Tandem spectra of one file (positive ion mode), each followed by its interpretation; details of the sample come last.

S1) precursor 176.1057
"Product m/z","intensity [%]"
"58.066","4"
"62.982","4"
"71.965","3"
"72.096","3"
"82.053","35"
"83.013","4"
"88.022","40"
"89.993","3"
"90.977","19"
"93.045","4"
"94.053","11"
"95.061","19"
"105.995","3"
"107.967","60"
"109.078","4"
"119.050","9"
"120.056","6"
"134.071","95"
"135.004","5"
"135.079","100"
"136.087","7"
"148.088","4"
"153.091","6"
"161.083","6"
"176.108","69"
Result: Tentative composition C11H14NO+. Estimated probability 0.86. Elutes at 7.1 min.

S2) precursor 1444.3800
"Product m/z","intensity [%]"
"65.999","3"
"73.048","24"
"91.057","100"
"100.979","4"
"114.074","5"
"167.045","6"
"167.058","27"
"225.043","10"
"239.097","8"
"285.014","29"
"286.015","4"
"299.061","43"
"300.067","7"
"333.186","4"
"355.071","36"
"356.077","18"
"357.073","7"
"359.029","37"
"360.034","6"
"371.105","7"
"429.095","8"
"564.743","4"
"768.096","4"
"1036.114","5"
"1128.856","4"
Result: Likely siloxane background ion. Estimated probability 0.95. Elutes at 7.1 min.

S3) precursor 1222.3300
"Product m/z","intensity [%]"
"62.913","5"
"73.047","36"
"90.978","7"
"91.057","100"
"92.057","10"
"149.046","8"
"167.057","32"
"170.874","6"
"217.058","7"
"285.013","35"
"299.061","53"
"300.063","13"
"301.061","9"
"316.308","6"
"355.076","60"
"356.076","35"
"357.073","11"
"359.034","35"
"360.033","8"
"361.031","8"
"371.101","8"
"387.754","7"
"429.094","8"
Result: Likely siloxane background ion. Estimated probability 0.95. Elutes at 7.2 min.

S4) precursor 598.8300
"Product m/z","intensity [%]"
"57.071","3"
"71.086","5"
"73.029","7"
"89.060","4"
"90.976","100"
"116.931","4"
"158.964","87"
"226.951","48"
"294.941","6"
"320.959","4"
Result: Likely inorganic or metal-containing ion. Estimated probability 0.80. Elutes at 7.1 min.

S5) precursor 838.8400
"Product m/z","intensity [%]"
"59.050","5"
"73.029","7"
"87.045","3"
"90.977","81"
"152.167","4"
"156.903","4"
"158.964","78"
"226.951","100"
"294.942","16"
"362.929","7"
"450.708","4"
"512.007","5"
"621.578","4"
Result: By mass alone: 73.029 C3H5O2+, 59.050 C3H7O+. Elutes at 7.2 min.

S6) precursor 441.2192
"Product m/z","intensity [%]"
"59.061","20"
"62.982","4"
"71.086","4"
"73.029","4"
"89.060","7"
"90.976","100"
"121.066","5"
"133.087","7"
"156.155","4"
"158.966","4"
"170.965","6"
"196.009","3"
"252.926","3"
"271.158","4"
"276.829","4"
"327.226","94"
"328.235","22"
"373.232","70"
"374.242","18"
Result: By mass alone: 89.060 C4H9O2+, 59.061 C2H7N2+. Elutes at 7.2 min.

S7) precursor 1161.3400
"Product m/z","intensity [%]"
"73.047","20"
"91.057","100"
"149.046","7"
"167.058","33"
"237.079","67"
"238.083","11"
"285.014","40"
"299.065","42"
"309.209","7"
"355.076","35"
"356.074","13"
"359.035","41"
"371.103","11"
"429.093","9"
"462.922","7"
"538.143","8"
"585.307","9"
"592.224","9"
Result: Likely siloxane background ion. Estimated probability 0.95. Elutes at 7.2 min.

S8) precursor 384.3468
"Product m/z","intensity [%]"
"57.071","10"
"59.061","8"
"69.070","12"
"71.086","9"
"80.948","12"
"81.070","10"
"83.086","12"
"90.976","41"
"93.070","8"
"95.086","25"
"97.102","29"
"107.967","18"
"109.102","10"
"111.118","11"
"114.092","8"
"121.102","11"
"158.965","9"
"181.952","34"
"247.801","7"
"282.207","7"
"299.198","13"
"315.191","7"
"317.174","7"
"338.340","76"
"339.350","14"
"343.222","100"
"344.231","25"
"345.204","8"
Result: Tentative composition C23H46NO3+. Some main peaks are unassigned, so the spectrum may be mixed. Elutes at 7.1 min.

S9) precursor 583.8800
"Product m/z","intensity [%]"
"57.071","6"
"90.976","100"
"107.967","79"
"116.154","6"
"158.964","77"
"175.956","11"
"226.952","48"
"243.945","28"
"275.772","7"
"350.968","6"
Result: Likely inorganic or metal-containing ion. Estimated probability 0.80. Elutes at 7.2 min.

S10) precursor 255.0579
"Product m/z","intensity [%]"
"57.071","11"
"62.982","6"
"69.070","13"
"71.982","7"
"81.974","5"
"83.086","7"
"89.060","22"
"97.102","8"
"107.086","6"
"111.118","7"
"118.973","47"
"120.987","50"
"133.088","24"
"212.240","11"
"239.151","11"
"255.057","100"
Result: Candidate ion formulas, none certain: C8H12N2NaO6+ (69% of fragment height). By mass alone: 89.060 C4H9O2+. Commonly read as 89.060 (polyethylene glycol unit), though other structures fit. Elutes at 7.2 min.

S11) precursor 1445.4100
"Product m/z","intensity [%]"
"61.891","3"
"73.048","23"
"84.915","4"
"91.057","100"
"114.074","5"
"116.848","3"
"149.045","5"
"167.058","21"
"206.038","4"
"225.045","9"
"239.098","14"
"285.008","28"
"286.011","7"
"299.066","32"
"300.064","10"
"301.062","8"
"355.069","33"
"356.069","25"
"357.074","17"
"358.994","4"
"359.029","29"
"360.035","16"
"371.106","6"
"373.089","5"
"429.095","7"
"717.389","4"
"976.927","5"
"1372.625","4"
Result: Likely siloxane background ion. A better scan would help confirm this. Estimated probability 0.93. Elutes at 7.1 min.

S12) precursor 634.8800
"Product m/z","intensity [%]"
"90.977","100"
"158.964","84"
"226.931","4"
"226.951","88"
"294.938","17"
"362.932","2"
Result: Likely inorganic or metal-containing ion. Estimated probability 0.80. Elutes at 7.1 min.

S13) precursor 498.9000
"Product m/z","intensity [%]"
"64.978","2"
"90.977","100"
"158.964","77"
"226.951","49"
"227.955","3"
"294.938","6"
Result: Likely salt cluster ion: C7H3O10F6Na6+. Estimated probability 0.96. Elutes at 7.1 min.

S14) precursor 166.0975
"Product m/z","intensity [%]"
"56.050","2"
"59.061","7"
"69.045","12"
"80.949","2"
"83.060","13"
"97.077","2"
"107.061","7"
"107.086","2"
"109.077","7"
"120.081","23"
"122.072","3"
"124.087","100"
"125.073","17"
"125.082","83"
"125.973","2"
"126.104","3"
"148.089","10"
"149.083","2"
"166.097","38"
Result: Ion C8H12N3O+, likely [M+H]+ of C8H11N3O; structure open. Estimated probability 0.88. Elutes at 7.1 min.
Structure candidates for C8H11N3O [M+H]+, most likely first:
  N-(2,5-dimethylpyrimidin-4-yl)acetamide, CC(=O)Nc1nc(C)ncc1C (in silico) 9%
  CC(=O)Nc1cnc(C)nc1C (in silico) 4%
  CC(=O)Nc1nc(C)cnc1C (in silico) 4%
  not listed 83%

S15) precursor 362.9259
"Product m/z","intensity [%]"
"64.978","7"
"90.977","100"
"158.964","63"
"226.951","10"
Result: Likely salt cluster ion: C2H9O10SNa6+. Estimated probability 0.97. Elutes at 7.2 min.

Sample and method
Species: Homo sapiens
Mass spectrometer: Q Exactive
Preparation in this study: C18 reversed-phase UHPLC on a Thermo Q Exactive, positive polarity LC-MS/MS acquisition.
Method: C18 RP-UHPLC, positive mode, Q Exactive
Material: feces
Data set: ONR HumanStudy
Tags: Sleep
Repository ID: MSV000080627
